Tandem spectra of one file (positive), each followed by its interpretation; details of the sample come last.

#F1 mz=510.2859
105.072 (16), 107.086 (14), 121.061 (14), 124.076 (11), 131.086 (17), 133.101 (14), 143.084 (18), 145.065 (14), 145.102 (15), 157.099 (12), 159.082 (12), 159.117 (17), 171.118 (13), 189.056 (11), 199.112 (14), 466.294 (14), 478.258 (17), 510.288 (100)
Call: Ion formula probably C30H40NO6+. Another ion of the same compound would help confirm this. Elutes at 4.8 min.

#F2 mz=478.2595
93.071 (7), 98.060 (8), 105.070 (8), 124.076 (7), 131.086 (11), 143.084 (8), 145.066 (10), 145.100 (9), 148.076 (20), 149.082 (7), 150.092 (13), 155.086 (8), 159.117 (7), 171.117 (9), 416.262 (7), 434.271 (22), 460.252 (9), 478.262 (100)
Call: Fragments with one fitting formula: 159.117 C12H15+, 155.086 C12H11+, 150.092 C9H12NO+, 124.076 C7H10NO+, 105.070 C8H9+, 98.060 C5H8NO+. Elutes at 4.8 min.

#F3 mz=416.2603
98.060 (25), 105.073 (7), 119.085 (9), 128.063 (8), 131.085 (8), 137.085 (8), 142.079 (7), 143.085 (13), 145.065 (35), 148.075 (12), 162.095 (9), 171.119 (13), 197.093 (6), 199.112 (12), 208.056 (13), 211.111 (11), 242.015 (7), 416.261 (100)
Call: Fragments with one fitting formula: 119.085 C9H11+. Elutes at 4.8 min.

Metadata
Instrument: maXis
Material: pesticide standard mix 4
Method: LC-MS/MS, qTOF maXis II HD
Run type: standard
Study: Pesticide standards on the qTOF Maxis II HD in positive and negative ionisation mode. Collected for the EU project 3D-Plant2Cells
Tags: Standards, Pesticides
